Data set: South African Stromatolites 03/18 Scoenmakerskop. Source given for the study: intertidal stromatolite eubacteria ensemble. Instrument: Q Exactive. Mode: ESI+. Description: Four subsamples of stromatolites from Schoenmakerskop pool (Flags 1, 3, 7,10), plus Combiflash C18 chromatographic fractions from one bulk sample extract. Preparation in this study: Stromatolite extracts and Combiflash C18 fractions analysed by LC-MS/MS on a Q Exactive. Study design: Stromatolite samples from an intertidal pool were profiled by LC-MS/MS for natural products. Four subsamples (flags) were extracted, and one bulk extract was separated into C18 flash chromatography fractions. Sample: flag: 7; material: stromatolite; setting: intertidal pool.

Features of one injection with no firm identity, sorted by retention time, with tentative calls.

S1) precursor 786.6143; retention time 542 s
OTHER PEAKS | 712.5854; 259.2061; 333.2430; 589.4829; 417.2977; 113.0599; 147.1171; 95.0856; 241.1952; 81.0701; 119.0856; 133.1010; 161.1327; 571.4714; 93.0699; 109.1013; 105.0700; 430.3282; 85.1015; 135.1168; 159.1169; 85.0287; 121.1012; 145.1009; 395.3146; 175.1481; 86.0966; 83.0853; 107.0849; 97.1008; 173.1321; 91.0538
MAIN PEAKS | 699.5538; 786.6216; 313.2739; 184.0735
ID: Low-mass fragments fit 147.1171 C11H15+, 113.0599 C6H9O2+, 95.0856 C7H11+, 81.0701 C6H9+.

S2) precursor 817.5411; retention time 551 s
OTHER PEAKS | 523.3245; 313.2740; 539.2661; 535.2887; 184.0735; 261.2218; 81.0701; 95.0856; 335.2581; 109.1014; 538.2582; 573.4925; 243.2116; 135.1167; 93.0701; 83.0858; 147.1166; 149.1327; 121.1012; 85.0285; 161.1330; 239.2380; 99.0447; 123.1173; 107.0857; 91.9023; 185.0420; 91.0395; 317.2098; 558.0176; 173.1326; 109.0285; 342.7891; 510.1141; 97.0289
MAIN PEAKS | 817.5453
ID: Low-mass fragments fit 173.1326 C13H17+, 161.1330 C12H17+, 149.1327 C11H17+, 147.1166 C11H15+, 135.1167 C10H15+, 123.1173 C9H15+, 121.1012 C9H13+, 109.1014 C8H13+, 109.0285 C6H5O2+, 107.0857 C8H11+, 99.0447 C5H7O2+, 97.0289 C5H5O2+, 95.0856 C7H11+, 93.0701 C7H9+, 91.0395 C3H7O3+, 85.0285 C4H5O2+, 83.0858 C6H11+, 81.0701 C6H9+.

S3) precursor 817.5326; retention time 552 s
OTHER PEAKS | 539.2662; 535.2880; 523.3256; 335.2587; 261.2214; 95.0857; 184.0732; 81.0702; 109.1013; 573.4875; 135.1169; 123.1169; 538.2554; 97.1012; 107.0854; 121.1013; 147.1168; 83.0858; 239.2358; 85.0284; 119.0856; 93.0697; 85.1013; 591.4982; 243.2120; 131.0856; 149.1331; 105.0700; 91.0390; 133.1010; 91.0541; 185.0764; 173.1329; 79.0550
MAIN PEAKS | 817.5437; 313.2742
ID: Low-mass fragments fit 173.1329 C13H17+, 149.1331 C11H17+, 147.1168 C11H15+, 135.1169 C10H15+, 133.1010 C10H13+, 131.0856 C10H11+, 123.1169 C9H15+, 121.1013 C9H13+, 119.0856 C9H11+, 109.1013 C8H13+, 107.0854 C8H11+, 105.0700 C8H9+, 97.1012 C7H13+, 95.0857 C7H11+, 93.0697 C7H9+, 91.0541 C7H7+, 91.0390 C3H7O3+, 85.1013 C6H13+, 85.0284 C4H5O2+, 83.0858 C6H11+, 81.0702 C6H9+.

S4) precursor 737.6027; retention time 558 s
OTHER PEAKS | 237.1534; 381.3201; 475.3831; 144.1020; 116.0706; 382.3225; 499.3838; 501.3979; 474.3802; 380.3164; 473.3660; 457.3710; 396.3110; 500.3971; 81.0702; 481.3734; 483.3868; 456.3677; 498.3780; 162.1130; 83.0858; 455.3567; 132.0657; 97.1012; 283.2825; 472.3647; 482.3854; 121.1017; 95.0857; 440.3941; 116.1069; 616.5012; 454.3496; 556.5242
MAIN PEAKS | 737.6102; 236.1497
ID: Low-mass fragments fit 162.1130 C7H16NO3+, 144.1020 C7H14NO2+, 116.0706 C5H10NO2+, 83.0858 C6H11+, 81.0702 C6H9+.

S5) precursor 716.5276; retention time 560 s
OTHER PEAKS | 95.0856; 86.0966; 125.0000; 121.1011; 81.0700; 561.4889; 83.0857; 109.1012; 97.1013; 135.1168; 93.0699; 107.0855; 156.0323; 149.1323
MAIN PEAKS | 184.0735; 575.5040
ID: Low-mass fragments fit 121.1011 C9H13+, 95.0856 C7H11+, 86.0966 C5H12N+, 81.0700 C6H9+.

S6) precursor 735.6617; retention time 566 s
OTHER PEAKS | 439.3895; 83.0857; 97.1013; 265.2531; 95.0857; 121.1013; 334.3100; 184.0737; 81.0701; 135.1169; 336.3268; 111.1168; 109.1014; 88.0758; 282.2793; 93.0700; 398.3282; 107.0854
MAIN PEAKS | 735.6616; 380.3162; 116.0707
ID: Ranked ion formulas (unconfirmed): C45H87N2O5+, score 0.58. If C45H87N2O5+: fragment formulas: 439.3895 C26H51N2O3+, 380.3162 C23H42NO3+, 334.3100 C22H40NO+, 265.2531 C18H33O+, 121.1013 C9H13+, 116.0707 C5H10NO2+, 97.1013 C7H13+, 95.0857 C7H11+, 83.0857 C6H11+.

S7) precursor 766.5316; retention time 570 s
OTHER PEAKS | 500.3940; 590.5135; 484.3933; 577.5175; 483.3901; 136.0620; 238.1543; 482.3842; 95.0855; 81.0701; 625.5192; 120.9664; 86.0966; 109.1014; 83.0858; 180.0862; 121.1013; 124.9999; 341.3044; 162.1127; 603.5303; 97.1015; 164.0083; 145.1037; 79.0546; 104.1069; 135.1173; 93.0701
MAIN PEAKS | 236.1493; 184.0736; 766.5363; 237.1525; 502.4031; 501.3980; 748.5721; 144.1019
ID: Low-mass fragments fit 144.1019 C7H14NO2+, 136.0620 C5H6N5+, 109.1014 C8H13+, 95.0855 C7H11+, 86.0966 C5H12N+, 83.0858 C6H11+, 81.0701 C6H9+.

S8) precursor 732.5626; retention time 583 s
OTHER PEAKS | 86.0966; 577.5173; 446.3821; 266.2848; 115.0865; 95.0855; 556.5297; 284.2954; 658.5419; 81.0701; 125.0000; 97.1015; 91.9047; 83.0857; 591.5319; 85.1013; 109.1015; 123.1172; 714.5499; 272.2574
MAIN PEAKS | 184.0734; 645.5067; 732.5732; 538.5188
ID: Low-mass fragments fit 115.0865 C5H11N2O+, 95.0855 C7H11+, 86.0966 C5H12N+, 81.0701 C6H9+.

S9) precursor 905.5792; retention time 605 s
OTHER PEAKS | 554.2531 [C34H36NO6+]; 626.2750 [C35H38N4O7+•]; 535.2384; 495.2396; 509.2554; 594.2484; 467.2078; 493.2244; 595.2587; 521.2201; 539.2357; 552.2393
MAIN PEAKS | 627.2825 [C35H39N4O7+]; 905.5796 [precursor]; 567.2616 [C33H35N4O5+]; 553.2454 [C32H33N4O5+]; 481.2243
ID: Ion C55H77N4O7+, likely [M+H]+ of C55H76N4O7; structure open. (p = 0.86).
Structure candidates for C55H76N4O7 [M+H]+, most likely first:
- CCC1C2=NC(=CC3=NC(=C(C)C3=C(C)O)C=C3NC(=C4C5=NC(=C2)C(C)=C5C(=O)C4(O)C(=O)OC)C(CCC(=O)OCC=C(C)CCCC(C)CCCC(C)CCCC(C)C)C3C)C1C (in silico) 0.11
- something else 0.89

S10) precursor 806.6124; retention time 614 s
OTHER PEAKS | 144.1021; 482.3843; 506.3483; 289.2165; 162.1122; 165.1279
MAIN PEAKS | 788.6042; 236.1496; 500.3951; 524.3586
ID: Neutral losses: H2O to 788.6042. Low-mass fragments fit 144.1021 C7H14NO2+.

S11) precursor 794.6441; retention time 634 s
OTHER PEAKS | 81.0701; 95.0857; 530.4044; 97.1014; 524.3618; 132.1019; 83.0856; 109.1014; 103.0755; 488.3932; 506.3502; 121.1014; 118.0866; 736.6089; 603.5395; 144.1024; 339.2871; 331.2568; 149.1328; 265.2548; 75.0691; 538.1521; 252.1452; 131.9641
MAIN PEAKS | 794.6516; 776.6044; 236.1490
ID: Low-mass fragments fit 149.1328 C11H17+, 144.1024 C7H14NO2+, 132.1019 C6H14NO2+, 121.1014 C9H13+, 118.0866 C5H12NO2+, 109.1014 C8H13+, 103.0755 C5H11O2+, 97.1014 C7H13+, 95.0857 C7H11+, 83.0856 C6H11+, 81.0701 C6H9+.

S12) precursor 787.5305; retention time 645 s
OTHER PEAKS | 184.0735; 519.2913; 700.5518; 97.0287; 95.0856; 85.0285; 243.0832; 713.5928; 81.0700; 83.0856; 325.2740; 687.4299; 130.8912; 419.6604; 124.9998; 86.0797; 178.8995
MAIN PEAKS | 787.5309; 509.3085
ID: Low-mass fragments fit 97.0287 C5H5O2+, 95.0856 C7H11+, 85.0285 C4H5O2+, 83.0856 C6H11+, 81.0700 C6H9+.

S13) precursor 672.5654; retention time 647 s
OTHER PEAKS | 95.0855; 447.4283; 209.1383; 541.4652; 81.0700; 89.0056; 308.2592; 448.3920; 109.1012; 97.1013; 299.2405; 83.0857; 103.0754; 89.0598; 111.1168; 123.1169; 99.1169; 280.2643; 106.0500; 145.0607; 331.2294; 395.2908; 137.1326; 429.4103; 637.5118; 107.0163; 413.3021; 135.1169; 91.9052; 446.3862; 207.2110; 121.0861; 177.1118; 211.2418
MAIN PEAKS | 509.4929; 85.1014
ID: Low-mass fragments fit 145.0607 C5H9N2O3+, 123.1169 C9H15+, 111.1168 C8H15+, 109.1012 C8H13+, 106.0500 C3H8NO3+, 103.0754 C5H11O2+, 99.1169 C7H15+, 97.1013 C7H13+, 95.0855 C7H11+, 89.0598 C4H9O2+, 85.1014 C6H13+, 83.0857 C6H11+, 81.0700 C6H9+.

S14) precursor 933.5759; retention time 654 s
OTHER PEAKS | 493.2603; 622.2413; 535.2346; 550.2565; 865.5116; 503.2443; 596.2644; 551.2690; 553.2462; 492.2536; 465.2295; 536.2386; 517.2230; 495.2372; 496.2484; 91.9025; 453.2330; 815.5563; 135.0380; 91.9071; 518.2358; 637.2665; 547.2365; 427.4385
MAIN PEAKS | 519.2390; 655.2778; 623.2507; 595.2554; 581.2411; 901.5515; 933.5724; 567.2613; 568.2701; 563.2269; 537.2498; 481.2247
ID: Neutral losses: CH4O to 901.5515, C5H8 to 865.5116.

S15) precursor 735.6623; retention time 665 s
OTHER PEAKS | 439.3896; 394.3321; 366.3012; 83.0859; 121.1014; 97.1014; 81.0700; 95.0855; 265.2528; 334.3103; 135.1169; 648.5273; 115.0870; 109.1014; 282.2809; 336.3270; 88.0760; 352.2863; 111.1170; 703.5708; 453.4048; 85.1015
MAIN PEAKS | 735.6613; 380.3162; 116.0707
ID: Ranked ion formulas (unconfirmed): C45H87N2O5+, score 0.62. If C45H87N2O5+: assigned ions: 439.3896 C26H51N2O3+, 394.3321 C24H44NO3+, 380.3162 C23H42NO3+, 366.3012 C22H40NO3+, 334.3103 C22H40NO+, 265.2528 C18H33O+, 135.1169 C10H15+, 121.1014 C9H13+, 116.0707 C5H10NO2+, 97.1014 C7H13+, 95.0855 C7H11+, 83.0859 C6H11+, 81.0700 C6H9+.

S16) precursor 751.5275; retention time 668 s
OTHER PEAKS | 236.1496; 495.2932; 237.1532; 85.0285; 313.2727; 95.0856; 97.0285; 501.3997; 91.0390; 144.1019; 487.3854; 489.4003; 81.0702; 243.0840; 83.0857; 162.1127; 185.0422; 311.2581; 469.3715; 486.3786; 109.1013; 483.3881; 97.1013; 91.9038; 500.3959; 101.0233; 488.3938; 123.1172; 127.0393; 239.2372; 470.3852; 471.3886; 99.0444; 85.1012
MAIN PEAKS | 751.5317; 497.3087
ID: Low-mass fragments fit 162.1127 C7H16NO3+, 144.1019 C7H14NO2+, 97.0285 C5H5O2+, 95.0856 C7H11+, 91.0390 C3H7O3+, 85.0285 C4H5O2+, 83.0857 C6H11+, 81.0702 C6H9+.
